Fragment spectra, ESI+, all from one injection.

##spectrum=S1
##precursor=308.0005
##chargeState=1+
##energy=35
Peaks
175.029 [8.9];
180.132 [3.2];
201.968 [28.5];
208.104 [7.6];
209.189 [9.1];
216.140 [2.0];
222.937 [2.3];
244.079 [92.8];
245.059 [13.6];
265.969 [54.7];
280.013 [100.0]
Likely inorganic or metal-containing ion. This scan alone may not settle the call. Retention 6.1 min.

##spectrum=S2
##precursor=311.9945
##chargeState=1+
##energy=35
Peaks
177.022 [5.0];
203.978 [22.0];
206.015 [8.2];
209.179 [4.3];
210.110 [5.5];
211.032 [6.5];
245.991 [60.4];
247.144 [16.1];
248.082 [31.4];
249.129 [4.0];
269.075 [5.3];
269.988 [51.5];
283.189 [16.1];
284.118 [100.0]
Likely inorganic or metal-containing ion. This scan alone may not settle the call. Retention 6.1 min.

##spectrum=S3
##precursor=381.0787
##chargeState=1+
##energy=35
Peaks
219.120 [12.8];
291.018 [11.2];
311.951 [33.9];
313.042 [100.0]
Likely inorganic or metal-containing ion. This scan alone may not settle the call. Retention 6.2 min.

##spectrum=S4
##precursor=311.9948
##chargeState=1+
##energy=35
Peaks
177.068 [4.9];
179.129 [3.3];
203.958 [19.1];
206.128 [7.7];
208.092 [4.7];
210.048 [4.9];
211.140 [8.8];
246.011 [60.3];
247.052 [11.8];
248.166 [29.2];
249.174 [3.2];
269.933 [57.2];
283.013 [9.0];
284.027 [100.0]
Likely inorganic or metal-containing ion. This scan alone may not settle the call. Retention 6.0 min.

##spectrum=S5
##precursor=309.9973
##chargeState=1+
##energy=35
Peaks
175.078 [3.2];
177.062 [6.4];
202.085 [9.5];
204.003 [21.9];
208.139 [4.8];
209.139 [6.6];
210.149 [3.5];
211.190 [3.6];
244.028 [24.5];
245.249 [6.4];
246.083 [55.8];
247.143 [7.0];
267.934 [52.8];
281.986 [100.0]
Likely inorganic or metal-containing ion. This scan alone may not settle the call. Retention 6.0 min.

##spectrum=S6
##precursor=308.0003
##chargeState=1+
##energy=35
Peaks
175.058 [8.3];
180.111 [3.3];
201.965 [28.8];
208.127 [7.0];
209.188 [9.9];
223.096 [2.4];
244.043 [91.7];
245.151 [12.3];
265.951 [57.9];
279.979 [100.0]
Likely inorganic or metal-containing ion. This scan alone may not settle the call. Retention 6.1 min.

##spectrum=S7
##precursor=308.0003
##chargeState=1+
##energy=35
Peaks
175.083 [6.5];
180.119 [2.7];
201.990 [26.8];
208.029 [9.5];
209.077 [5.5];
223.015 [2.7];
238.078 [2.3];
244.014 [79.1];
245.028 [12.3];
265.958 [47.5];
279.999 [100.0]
Likely inorganic or metal-containing ion. This scan alone may not settle the call. Retention 6.0 min.

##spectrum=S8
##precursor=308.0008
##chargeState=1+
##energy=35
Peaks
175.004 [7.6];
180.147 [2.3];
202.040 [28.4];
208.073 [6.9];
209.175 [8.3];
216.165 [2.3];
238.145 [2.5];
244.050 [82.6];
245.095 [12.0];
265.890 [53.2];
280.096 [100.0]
Likely inorganic or metal-containing ion. This scan alone may not settle the call. Retention 6.0 min.

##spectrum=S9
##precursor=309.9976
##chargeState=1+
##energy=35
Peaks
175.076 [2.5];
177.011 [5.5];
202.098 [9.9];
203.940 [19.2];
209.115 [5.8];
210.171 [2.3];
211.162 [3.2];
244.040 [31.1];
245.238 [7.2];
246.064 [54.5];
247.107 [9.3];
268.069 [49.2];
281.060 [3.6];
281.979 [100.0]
Likely inorganic or metal-containing ion. This scan alone may not settle the call. Retention 6.0 min.

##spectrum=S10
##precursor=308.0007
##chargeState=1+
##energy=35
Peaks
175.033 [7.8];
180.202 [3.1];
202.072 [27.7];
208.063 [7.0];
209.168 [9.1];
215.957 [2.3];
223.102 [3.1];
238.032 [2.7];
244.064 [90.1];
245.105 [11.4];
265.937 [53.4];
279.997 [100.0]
Likely inorganic or metal-containing ion. This scan alone may not settle the call. Retention 6.0 min.

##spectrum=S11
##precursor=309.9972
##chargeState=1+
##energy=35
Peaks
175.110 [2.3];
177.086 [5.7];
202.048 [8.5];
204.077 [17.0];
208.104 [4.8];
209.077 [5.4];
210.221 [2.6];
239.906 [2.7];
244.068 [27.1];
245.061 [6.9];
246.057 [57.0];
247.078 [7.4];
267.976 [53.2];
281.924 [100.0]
Likely inorganic or metal-containing ion. This scan alone may not settle the call. Retention 5.9 min.

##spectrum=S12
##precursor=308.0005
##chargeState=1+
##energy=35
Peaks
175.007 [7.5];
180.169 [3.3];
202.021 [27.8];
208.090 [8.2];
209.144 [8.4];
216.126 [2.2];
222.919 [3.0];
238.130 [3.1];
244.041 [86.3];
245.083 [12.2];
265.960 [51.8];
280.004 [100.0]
Likely inorganic or metal-containing ion. This scan alone may not settle the call. Retention 6.1 min.

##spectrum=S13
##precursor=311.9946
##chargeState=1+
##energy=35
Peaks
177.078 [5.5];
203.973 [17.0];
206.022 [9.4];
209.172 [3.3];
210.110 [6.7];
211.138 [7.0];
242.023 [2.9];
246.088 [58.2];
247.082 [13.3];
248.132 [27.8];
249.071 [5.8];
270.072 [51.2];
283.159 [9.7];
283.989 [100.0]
Likely inorganic or metal-containing ion. This scan alone may not settle the call. Retention 6.0 min.

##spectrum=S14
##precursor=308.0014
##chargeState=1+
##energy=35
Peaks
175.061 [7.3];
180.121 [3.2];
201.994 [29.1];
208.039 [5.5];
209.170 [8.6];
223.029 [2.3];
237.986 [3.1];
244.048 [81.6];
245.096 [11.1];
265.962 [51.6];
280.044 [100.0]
Likely inorganic or metal-containing ion. This scan alone may not settle the call. Retention 6.2 min.

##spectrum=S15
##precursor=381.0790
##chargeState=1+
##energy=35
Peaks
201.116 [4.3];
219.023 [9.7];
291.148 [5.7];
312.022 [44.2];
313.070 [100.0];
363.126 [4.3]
Likely inorganic or metal-containing ion. This scan alone may not settle the call. Retention 6.3 min.

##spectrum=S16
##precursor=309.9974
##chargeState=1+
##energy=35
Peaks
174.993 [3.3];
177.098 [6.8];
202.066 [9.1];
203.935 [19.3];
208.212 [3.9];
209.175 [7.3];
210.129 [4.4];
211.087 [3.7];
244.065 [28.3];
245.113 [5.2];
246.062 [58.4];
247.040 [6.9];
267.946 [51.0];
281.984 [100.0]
Likely inorganic or metal-containing ion. This scan alone may not settle the call. Retention 6.0 min.

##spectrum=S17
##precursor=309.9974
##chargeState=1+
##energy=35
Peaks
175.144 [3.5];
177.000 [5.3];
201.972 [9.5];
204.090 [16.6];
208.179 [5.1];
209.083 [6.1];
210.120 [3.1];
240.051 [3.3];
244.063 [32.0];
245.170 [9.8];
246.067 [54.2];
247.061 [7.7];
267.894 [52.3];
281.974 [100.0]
Likely inorganic or metal-containing ion. This scan alone may not settle the call. Retention 6.1 min.

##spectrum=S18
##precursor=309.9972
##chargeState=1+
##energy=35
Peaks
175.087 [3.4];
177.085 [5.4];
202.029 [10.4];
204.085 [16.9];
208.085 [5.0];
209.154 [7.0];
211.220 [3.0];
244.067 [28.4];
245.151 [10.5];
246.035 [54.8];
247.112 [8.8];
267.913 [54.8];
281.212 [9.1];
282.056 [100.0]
Likely inorganic or metal-containing ion. This scan alone may not settle the call. Retention 6.1 min.

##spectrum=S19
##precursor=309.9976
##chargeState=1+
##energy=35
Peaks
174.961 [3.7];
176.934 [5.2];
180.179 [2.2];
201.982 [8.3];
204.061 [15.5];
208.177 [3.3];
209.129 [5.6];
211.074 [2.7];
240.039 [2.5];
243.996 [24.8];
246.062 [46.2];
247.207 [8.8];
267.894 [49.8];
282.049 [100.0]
Likely inorganic or metal-containing ion. This scan alone may not settle the call. Retention 6.0 min.

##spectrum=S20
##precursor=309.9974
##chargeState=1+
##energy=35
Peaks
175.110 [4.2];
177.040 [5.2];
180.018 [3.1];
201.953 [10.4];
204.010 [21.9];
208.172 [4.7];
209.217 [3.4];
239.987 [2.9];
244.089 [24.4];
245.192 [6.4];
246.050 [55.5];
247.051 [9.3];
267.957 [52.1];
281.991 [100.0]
Likely inorganic or metal-containing ion. This scan alone may not settle the call. Retention 6.1 min.

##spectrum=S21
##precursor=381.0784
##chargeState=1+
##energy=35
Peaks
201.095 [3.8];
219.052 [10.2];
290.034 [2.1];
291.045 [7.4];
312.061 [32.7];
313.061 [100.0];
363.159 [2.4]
Likely inorganic or metal-containing ion. This scan alone may not settle the call. Retention 6.3 min.

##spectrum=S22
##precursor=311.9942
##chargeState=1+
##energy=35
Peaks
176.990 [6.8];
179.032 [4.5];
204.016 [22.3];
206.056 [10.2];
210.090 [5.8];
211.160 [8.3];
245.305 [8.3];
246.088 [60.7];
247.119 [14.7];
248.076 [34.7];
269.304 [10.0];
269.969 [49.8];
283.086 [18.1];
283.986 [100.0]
Likely inorganic or metal-containing ion. This scan alone may not settle the call. Retention 5.9 min.

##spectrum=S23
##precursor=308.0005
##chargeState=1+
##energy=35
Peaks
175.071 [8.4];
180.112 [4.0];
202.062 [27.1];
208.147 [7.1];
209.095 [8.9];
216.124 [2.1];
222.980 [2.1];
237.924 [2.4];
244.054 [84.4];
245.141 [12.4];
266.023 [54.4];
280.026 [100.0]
Likely inorganic or metal-containing ion. This scan alone may not settle the call. Retention 6.0 min.

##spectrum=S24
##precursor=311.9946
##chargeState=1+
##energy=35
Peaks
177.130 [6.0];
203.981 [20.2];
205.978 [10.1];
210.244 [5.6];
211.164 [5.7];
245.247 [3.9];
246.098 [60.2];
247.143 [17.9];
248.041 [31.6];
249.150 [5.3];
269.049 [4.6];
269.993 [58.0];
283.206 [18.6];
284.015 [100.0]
Likely inorganic or metal-containing ion. This scan alone may not settle the call. Retention 6.0 min.

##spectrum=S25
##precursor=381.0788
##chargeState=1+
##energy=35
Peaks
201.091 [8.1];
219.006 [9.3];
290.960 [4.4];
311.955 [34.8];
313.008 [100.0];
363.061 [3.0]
Likely inorganic or metal-containing ion. This scan alone may not settle the call. Retention 6.3 min.

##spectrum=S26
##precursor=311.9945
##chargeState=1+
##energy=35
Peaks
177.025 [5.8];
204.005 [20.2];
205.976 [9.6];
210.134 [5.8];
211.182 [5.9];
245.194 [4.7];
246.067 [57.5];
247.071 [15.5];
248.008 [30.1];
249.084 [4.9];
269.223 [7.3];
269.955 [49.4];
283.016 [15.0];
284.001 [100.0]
Likely inorganic or metal-containing ion. This scan alone may not settle the call. Retention 6.1 min.

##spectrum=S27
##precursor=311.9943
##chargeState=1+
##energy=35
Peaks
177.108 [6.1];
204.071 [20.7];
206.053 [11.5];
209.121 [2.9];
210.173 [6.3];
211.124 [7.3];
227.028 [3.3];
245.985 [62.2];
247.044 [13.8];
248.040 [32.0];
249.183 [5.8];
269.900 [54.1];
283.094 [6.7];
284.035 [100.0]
Likely inorganic or metal-containing ion. This scan alone may not settle the call. Retention 6.1 min.

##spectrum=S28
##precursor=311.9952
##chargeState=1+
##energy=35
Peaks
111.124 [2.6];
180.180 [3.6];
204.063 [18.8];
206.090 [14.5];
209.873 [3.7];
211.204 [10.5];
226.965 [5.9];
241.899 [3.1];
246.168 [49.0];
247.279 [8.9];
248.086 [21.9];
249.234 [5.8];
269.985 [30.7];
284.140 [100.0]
Likely inorganic or metal-containing ion. This scan alone may not settle the call. Retention 6.2 min.

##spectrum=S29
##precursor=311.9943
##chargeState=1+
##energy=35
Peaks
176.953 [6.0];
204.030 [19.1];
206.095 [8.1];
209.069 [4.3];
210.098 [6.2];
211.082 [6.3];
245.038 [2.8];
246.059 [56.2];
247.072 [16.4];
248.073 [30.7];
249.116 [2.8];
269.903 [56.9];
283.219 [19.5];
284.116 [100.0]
Likely inorganic or metal-containing ion. This scan alone may not settle the call. Retention 6.0 min.

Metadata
Species named by the depositors: Brassica oleracea var. capitata
Mass spectrometer: LTQ-FT (Thermo Fisher Scientific)
Sample: organism: Brassica oleracea var. capitata; tissue: leaf; cultivar: Hatukoi
Data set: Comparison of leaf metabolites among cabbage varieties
